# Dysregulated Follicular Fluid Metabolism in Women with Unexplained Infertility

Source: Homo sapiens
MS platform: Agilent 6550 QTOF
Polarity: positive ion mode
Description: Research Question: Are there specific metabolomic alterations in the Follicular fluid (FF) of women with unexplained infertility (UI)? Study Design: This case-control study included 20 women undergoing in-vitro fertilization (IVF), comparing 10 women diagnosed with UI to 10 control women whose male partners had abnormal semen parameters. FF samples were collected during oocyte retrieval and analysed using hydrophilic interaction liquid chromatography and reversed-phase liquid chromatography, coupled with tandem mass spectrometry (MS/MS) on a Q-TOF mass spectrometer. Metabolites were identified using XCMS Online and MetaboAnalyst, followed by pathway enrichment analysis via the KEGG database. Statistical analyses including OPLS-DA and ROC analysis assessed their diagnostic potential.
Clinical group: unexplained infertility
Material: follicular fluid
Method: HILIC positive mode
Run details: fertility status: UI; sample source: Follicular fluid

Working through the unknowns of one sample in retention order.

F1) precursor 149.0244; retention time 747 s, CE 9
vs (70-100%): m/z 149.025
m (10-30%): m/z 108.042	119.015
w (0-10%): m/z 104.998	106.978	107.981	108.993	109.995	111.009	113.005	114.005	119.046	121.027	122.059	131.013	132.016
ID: Mass differences fit H2O to 131.013, CH2O to 119.015, C3H6 to 106.978.

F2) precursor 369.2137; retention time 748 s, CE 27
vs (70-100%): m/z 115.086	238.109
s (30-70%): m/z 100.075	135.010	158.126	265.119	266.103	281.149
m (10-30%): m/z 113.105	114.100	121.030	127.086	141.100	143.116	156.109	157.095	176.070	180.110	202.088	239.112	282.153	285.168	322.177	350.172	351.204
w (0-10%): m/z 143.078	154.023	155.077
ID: Low-mass fragments fit 100.075 C5H10NO+.

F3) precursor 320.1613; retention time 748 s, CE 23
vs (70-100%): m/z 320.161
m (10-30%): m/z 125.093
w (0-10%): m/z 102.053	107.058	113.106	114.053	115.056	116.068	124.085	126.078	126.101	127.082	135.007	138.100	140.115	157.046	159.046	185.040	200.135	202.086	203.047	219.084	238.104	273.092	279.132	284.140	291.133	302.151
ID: Mass differences fit 2 H2O to 284.140. Low-mass fragments fit 126.101 C6H12N3+, 124.085 C6H10N3+, 113.106 C6H13N2+.

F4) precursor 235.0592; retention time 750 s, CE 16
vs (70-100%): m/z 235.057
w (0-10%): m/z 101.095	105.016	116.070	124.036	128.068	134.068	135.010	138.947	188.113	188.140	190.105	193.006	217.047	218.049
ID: Mass differences fit H2O to 217.047.

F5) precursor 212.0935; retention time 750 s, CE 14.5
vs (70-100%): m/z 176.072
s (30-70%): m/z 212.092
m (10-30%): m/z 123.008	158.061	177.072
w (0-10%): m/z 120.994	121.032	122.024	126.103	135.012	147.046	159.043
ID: Mass differences fit 2 H2O to 176.072, 3 H2O to 158.061. Tentative formulas, best first: C7H18NO4S+ (score 0.22, explains 25%).

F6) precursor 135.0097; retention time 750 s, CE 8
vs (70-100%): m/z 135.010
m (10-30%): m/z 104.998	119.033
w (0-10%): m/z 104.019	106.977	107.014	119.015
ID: Mass differences fit CO to 107.014, CH2O to 104.998.

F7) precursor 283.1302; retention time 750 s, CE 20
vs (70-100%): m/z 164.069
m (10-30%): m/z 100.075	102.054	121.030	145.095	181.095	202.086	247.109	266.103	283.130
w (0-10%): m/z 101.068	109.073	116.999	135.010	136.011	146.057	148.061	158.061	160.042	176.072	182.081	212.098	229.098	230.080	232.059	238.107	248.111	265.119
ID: Likely formula C10H22N2O5S ([M+H]+, ion C10H23N2O5S+). A better scan would help confirm this. (p = 0.72).
Peaks:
- 100.075 = C5H10NO+ (C5H13NO4S lost)
- 102.054 = C4H8NO2+ (C6H15NO3S lost)
- 121.030 = C4H9O2S+ (C6H14N2O3 lost)
- 135.010 = C4H7O3S+ (C6H16N2O2 lost)
- 145.095 = C6H13N2O2+ (C4H10O3S lost)
- 158.061 = C7H12NOS+ (C3H11NO4 lost)
- 164.069 = C9H10NO2+ (CH13NO3S lost)
- 176.072 = C7H14NO2S+ (C3H9NO3 lost)
- 181.095 = C9H13N2O2+ (CH10O3S lost)
- 229.098 = C10H17N2O2S+ (3 H2O lost)
- 247.109 = C10H19N2O3S+ (2 H2O lost)
- 265.119 = C10H21N2O4S+ (H2O lost)
- 266.103 = C10H20NO5S+ (NH3 lost)
- 283.130 = C10H23N2O5S+ precursor

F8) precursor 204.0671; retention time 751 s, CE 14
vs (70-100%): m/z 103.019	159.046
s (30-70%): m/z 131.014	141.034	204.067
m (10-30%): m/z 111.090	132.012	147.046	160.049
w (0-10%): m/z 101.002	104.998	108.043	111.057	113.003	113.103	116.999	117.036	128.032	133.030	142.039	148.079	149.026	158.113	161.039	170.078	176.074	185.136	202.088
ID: Mass differences fit CH3NO to 159.046.

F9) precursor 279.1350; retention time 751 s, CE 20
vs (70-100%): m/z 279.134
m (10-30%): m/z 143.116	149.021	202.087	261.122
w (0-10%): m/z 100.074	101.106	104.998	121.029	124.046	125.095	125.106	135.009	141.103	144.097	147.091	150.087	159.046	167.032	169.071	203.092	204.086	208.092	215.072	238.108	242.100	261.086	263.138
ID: Low-mass fragments fit 125.106 C7H13N2+, 125.095 C8H13O+.

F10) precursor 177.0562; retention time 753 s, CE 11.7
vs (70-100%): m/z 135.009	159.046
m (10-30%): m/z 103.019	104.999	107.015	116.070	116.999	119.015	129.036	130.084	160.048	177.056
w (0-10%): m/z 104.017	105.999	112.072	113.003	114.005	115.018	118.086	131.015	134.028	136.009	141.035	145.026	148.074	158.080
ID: Probably not a sample metabolite as such: aluminium adduct ion, AlC5H12NO4+. (p = 0.73)

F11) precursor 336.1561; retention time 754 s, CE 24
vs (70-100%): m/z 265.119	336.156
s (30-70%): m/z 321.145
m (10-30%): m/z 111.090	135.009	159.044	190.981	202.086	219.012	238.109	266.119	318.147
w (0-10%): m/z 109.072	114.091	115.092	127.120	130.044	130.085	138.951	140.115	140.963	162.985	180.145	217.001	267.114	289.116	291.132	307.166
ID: Tentative formulas, best first: C13H26N3O5S+ (score 0.63, explains 45%). The first would be C13H25N3O5S as [M+H]+. If C13H26N3O5S+: assigned ions: 265.119 C10H21N2O4S+, 135.009 C4H7O3S+, 130.085 C6H12NO2+, 114.091 C6H12NO+, 111.090 C6H11N2+.

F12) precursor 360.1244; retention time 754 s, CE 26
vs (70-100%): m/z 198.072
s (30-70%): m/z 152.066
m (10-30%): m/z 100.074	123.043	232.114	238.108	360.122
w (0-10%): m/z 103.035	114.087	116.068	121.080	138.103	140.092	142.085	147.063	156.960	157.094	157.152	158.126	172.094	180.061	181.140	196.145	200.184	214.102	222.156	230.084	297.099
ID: Mass differences fit C6H10O5 to 198.072. Low-mass fragments fit 142.085 C7H12NO2+, 140.092 C5H10N5+, 123.043 C7H7O2+, 100.074 C5H10NO+.

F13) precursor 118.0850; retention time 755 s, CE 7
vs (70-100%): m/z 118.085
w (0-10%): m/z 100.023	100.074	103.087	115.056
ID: Tentative composition C5H12NO2+.

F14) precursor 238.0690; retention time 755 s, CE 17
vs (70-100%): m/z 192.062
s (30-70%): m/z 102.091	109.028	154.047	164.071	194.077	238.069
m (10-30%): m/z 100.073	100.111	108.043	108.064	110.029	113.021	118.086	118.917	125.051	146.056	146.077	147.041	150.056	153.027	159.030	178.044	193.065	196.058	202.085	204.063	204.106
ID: Tentative composition C11H12NO5+. Possibly formed in the source.

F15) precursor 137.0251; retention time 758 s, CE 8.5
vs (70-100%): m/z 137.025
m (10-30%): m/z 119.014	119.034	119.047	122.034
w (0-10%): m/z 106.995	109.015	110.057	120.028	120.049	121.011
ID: Mass differences fit H2O to 119.014.

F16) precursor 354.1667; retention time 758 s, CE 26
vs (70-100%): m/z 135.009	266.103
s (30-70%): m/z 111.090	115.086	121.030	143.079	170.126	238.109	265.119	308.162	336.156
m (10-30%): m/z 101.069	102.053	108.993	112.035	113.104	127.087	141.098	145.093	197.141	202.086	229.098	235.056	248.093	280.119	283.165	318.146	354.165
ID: Mass differences fit H2O to 336.156, 2 H2O to 318.146. Low-mass fragments fit 115.086 C5H11N2O+.

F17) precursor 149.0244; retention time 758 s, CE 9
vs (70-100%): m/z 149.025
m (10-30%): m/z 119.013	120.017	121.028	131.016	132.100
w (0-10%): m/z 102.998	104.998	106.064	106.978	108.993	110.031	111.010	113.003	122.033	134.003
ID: Mass differences fit CO to 121.028, CH2O to 119.013, 2 H2O to 113.003, C3H6 to 106.978.

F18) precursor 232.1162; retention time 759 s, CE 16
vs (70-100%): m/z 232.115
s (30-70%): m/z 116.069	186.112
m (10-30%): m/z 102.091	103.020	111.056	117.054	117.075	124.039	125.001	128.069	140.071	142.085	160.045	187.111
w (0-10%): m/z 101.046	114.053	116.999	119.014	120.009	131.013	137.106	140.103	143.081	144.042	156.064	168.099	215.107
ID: Tentative composition C10H18NO5+.

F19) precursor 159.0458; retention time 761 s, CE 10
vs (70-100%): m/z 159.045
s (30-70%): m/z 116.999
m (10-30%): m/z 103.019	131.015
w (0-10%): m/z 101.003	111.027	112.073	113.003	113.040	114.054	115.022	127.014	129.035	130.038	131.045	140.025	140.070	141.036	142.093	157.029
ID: Mass differences fit H2O to 141.036, C2H4 to 131.015, CH2O to 129.035, C3H6 to 116.999.
